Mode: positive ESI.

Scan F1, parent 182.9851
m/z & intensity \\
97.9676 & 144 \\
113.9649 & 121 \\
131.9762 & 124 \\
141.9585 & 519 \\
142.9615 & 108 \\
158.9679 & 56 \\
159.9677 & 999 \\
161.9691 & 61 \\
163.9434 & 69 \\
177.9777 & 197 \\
Reads as inorganic or metal-containing ion. Observed at 109 s.

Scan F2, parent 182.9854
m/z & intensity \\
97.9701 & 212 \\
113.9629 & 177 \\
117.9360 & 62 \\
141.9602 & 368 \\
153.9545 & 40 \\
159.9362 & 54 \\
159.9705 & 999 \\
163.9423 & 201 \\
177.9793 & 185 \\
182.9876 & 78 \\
Reads as inorganic or metal-containing ion. Observed at 111 s.

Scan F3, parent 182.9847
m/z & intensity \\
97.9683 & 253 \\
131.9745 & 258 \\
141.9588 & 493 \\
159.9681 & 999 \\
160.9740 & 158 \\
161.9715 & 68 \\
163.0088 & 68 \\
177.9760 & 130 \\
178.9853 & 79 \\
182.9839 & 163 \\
Reads as inorganic or metal-containing ion. Observed at 154 s.

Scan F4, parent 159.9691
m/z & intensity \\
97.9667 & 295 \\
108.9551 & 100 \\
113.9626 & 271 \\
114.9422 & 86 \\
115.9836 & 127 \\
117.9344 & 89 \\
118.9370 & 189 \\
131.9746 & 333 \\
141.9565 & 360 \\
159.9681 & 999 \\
Reads as inorganic or metal-containing ion. Observed at 121 s.

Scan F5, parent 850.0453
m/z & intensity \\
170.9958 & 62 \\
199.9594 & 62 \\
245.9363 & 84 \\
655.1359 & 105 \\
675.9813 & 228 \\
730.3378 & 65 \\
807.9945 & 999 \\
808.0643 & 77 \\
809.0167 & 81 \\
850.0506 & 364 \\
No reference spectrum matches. Formula: undetermined. Losses from the precursor: C3H6 to 807.9945. Observed at 117 s.

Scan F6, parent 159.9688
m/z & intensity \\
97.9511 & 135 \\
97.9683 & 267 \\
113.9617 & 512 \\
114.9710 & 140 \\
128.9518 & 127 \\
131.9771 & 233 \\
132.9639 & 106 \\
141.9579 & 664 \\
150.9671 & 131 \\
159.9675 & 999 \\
Reads as inorganic or metal-containing ion. Observed at 120 s.

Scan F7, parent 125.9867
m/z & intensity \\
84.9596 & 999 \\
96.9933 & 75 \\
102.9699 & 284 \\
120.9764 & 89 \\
Reads as calcium adduct ion (CaC3H4NO2+). Observed at 80 s.

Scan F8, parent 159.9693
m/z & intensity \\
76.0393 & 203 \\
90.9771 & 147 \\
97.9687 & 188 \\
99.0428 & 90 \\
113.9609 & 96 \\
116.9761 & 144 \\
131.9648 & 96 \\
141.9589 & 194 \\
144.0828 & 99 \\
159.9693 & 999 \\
Best ion formula, uncertain: C4H2NO4S+. This spectrum alone may not be enough to confirm it. Observed at 149 s.

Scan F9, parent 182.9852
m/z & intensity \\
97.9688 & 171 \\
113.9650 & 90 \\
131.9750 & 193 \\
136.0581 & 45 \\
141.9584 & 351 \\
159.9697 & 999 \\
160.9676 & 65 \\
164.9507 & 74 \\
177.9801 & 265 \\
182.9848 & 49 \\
Reads as inorganic or metal-containing ion. Observed at 143 s.

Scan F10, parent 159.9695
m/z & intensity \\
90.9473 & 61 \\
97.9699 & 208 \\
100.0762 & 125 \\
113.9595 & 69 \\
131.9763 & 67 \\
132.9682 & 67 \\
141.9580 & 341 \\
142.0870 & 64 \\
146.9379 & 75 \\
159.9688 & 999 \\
Best ion formula, uncertain: C4H2NO4S+. This scan alone may not settle the call. Observed at 81 s.

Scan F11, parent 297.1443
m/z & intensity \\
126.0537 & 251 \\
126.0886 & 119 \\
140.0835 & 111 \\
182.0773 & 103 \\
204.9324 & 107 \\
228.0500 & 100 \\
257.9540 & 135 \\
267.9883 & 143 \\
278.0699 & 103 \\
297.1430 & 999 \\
Composition C14H21N2O5+; not identified further. This scan alone may not settle the call. Observed at 159 s.

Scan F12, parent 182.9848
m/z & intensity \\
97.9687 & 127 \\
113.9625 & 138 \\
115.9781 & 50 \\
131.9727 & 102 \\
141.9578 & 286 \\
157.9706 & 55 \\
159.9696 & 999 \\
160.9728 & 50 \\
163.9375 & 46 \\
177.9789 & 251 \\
Reads as inorganic or metal-containing ion. Observed at 145 s.

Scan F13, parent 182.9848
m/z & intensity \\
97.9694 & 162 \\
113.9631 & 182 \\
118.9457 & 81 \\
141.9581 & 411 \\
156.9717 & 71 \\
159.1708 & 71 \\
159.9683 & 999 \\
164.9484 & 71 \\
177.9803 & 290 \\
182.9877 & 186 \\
Reads as inorganic or metal-containing ion. Observed at 111 s.

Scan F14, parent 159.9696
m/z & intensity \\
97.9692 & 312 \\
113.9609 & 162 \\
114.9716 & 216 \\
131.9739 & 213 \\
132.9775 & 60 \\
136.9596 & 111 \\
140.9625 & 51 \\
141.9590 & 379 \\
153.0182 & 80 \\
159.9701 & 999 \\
Reads as inorganic or metal-containing ion. Observed at 103 s.

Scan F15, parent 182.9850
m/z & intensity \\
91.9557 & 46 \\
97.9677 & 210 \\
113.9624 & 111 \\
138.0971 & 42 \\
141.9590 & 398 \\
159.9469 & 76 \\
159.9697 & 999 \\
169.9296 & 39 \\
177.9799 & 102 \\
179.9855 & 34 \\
Reads as inorganic or metal-containing ion. Observed at 146 s.

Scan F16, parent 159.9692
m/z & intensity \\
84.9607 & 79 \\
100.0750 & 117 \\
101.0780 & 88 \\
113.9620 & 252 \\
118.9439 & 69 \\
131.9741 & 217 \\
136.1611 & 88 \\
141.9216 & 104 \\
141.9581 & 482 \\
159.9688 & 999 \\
Best ion formula, uncertain: C4H2NO4S+. This scan alone may not settle the call. Observed at 86 s.

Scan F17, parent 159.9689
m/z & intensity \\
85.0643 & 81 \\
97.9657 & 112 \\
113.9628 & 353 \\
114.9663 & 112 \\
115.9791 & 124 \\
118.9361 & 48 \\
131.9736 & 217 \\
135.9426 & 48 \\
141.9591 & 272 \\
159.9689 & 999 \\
Reads as inorganic or metal-containing ion. Observed at 122 s.

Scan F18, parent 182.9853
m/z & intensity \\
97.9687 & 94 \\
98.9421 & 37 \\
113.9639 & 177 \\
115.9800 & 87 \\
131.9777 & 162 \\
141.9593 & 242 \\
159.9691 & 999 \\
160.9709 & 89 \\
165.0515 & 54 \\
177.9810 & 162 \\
Reads as inorganic or metal-containing ion. Observed at 157 s.

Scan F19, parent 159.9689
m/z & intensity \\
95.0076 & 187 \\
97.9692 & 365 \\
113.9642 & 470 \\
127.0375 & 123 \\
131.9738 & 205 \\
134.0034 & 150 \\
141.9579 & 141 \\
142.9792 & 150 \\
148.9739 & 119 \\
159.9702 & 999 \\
Reads as inorganic or metal-containing ion. This scan alone may not settle the call. Observed at 139 s.

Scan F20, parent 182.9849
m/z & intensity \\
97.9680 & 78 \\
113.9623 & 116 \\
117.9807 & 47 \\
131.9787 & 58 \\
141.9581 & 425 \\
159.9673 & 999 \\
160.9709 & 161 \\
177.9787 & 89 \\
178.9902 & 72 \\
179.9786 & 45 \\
Reads as inorganic or metal-containing ion. Observed at 158 s.

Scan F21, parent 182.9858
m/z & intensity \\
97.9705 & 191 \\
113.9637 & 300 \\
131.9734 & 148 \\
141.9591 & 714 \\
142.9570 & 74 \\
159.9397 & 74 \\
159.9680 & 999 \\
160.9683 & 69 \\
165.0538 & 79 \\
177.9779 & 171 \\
Reads as inorganic or metal-containing ion. Observed at 155 s.

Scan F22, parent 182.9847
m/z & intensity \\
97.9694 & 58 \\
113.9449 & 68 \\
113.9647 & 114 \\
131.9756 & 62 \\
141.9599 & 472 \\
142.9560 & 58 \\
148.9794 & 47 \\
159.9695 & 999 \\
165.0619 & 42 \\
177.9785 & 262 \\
Reads as inorganic or metal-containing ion. Observed at 144 s.

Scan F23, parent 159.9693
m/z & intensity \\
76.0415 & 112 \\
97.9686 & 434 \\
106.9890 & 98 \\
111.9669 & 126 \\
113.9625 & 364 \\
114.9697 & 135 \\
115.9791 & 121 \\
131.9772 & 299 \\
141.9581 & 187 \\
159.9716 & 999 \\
Reads as inorganic or metal-containing ion. Observed at 139 s.

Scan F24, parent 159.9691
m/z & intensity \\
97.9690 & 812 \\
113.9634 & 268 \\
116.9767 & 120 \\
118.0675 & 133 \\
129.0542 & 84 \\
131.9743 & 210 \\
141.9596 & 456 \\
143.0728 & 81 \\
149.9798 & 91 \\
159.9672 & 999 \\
Reads as inorganic or metal-containing ion. This scan alone may not settle the call. Observed at 89 s.

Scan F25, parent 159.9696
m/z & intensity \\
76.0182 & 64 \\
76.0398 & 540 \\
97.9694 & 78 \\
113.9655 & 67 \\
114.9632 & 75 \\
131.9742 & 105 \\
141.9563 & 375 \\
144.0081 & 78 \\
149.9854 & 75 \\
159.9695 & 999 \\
Best ion formula, uncertain: C4H2NO4S+. This spectrum alone may not be enough to confirm it. Observed at 150 s.

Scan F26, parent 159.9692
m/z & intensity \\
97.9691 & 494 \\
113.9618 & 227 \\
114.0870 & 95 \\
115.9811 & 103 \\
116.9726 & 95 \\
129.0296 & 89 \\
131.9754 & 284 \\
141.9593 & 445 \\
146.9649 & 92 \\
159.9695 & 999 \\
Reads as inorganic or metal-containing ion. Observed at 113 s.

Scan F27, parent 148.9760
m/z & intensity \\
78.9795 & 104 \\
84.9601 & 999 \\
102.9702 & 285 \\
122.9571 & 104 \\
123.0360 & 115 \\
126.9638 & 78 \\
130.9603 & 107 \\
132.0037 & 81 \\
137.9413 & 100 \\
Reads as inorganic or metal-containing ion. This scan alone may not settle the call. Observed at 130 s.

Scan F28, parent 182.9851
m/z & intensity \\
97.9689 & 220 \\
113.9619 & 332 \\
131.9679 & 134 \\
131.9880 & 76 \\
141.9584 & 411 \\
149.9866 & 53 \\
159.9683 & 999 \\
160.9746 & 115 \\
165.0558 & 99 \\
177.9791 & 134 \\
Reads as inorganic or metal-containing ion. Observed at 157 s.

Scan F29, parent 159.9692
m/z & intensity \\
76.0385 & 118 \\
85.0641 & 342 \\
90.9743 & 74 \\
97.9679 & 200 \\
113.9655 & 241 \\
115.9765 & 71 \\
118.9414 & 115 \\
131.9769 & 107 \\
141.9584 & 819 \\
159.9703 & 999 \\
Reads as inorganic or metal-containing ion. Observed at 132 s.

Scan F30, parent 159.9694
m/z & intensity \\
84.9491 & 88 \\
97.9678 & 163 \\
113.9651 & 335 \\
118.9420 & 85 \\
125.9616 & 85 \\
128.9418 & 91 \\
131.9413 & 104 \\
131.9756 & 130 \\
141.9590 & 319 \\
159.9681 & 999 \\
Reads as inorganic or metal-containing ion. Observed at 93 s.

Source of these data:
Sample origin: Mus musculus
Acquired on: maXis
Material: urine
Treatment: poly I:C, Streptococcus
Data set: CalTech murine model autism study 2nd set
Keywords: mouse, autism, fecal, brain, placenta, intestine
